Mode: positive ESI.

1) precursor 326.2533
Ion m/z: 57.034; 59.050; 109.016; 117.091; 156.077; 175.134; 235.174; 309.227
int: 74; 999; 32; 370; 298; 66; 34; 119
ann: C3H5O+; C3H7O+; -; C6H13O2+; -; C9H19O3+; -; C15H33O6+ loss of NH3
Call: [M+NH4]+ of C15H32O6; probably PPG (5), CC(O)COC(C)COC(C)COC(C)COC(C)CO or a near isomer. Estimated probability 0.88. RT = 3.4 min.
Candidates for C15H32O6 [M+NH4]+, with the chance of each: PPG (5), CC(O)COC(C)COC(C)COC(C)COC(C)CO 0.35; OCCCOCCCOCCCOCCCOCCCO 0.09; CC(O)COCC(C)OC(C)COCC(C)OC(C)CO 0.03; other 0.53

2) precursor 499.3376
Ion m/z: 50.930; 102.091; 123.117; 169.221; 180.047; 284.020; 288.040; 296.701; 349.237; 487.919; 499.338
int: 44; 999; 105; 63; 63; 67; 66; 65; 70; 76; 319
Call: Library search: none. Candidate ion formulas, none certain: C26H47N2O7+, score 0.28. RT = 3.9 min

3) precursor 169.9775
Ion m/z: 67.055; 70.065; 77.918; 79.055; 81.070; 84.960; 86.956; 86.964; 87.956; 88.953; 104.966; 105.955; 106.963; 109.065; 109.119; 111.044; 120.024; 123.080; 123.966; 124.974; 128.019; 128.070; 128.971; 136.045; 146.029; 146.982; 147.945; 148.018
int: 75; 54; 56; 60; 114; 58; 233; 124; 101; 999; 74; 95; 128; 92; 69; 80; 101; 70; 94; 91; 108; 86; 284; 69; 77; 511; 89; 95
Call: Likely inorganic or metal-containing ion. Estimated probability 0.80. RT = 3.3 min

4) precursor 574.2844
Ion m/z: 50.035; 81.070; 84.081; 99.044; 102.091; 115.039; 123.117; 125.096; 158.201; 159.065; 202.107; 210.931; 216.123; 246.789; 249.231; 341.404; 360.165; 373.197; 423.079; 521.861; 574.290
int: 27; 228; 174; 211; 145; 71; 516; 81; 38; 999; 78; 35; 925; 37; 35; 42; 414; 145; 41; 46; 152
ann: -; C6H9+; C5H10N+; C5H7O2+; C5H12NO+; C5H7O3+; C9H15+; C8H13O+; -; C7H11O4+; C9H16NO4+; -; C10H18NO4+; -; -; -; C16H26NO8+; -; -; -; C27H44NO12+ precursor
Call: Ion formula probably C27H44NO12+. Estimated probability 0.78. RT = 3.7 min

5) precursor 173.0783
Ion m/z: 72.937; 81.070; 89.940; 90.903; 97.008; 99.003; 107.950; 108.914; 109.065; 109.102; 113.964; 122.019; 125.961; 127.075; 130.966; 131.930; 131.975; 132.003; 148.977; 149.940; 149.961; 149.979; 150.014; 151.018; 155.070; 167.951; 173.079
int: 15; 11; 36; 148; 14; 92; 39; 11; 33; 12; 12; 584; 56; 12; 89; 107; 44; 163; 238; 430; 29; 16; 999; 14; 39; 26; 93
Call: Ion formula probably C6H14NaO4+. The call may need more than this one scan. Some main peaks are unassigned, so the spectrum may be mixed. RT = 3.3 min

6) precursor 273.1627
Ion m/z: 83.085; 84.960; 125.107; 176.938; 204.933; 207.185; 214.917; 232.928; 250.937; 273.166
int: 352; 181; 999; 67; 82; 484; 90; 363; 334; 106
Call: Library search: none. No formula scored well. RT = 3.8 min

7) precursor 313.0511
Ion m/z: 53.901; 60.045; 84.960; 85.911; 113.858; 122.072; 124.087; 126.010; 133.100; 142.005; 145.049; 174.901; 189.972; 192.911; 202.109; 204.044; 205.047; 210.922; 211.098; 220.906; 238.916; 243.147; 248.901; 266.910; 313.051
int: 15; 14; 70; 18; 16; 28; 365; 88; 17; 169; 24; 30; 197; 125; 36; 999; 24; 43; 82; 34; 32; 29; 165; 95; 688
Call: Ion formula probably C12H14ClN4O2S+. RT = 3.4 min

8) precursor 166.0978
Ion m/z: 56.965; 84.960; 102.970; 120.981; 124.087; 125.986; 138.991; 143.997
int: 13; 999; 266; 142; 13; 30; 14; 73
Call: Ion formula probably C8H12N3O+. This scan alone may not settle the call. Some main peaks are unassigned, so the spectrum may be mixed. RT = 3.9 min

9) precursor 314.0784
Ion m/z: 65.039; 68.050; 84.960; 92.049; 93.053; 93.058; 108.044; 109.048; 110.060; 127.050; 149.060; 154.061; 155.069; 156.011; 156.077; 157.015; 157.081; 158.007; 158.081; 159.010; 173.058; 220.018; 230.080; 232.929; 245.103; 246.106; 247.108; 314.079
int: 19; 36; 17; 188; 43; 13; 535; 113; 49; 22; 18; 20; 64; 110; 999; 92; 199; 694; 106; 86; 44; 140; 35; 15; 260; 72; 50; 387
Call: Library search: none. No formula scored well. RT = 3.6 min

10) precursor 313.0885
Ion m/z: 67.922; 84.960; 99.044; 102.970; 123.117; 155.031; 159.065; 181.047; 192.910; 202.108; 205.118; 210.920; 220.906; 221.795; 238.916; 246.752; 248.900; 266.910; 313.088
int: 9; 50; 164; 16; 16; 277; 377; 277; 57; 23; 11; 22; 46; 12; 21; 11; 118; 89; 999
ann: -; -; C5H7O2+; -; C9H15+; C5H8NaO4+; C7H11O4+; C7H10NaO4+; -; -; -; -; -; -; -; -; -; -; C12H18NaO8+ precursor
Call: Ion formula probably C12H18NaO8+. This scan alone may not settle the call. Estimated probability 0.70. RT = 3.5 min.
Candidates for C12H18O8 [M+Na]+, with the chance of each: COC(=O)CCC(=O)OCCOC(=O)CCC(=O)OC 0.12; 2-(2-acetyloxypropanoyloxy)ethyl 2-acetyloxypropanoate, CC(=O)OC(C)C(=O)OCCOC(=O)C(C)OC(C)=O 0.12; 2,3-diacetyloxypropyl 2-acetyloxypropanoate, CC(=O)OCC(COC(=O)C(C)OC(C)=O)OC(C)=O 0.07; 5-[2-(4-carboxybutanoyloxy)ethoxy]-5-oxopentanoic acid, O=C(O)CCCC(=O)OCCOC(=O)CCCC(=O)O 0.04; other 0.65

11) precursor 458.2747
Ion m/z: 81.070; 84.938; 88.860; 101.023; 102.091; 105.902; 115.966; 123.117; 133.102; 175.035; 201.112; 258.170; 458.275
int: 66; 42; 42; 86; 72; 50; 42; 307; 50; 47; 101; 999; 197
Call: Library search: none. Candidate ion formulas, none certain: C23H40NO8+, score 0.74. Under C23H40NO8+: fragment formulas: 258.170 C13H24NO4+, 201.112 C10H17O4+, 133.102 C10H13+, 123.117 C9H15+, 101.023 C4H5O3+, 81.070 C6H9+. RT = 3.8 min

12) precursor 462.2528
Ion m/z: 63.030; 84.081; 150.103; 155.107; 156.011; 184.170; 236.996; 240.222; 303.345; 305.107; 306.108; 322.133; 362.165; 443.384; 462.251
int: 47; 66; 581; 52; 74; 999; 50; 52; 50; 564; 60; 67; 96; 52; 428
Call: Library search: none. No formula scored well. RT = 3.6 min

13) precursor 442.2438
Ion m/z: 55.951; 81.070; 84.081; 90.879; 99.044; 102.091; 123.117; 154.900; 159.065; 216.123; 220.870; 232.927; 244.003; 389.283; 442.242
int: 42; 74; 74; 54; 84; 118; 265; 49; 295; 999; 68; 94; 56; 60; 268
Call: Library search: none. Candidate ion formulas, none certain: C22H36NO8+, score 0.72. Under C22H36NO8+: main product ions: 216.123 C10H18NO4+, 159.065 C7H11O4+, 123.117 C9H15+, 99.044 C5H7O2+, 81.070 C6H9+. RT = 3.5 min

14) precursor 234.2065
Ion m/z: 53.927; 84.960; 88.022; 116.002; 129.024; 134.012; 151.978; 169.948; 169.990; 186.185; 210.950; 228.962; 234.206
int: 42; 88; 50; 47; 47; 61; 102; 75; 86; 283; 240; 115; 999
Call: Ion formula probably C12H28NO3+. RT = 3.5 min

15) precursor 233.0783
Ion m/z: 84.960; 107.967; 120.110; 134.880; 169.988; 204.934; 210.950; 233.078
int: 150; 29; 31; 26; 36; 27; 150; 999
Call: Likely inorganic or metal-containing ion. This scan alone may not settle the call. Estimated probability 0.78. RT = 3.3 min

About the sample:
Instrument: Q Exactive
Run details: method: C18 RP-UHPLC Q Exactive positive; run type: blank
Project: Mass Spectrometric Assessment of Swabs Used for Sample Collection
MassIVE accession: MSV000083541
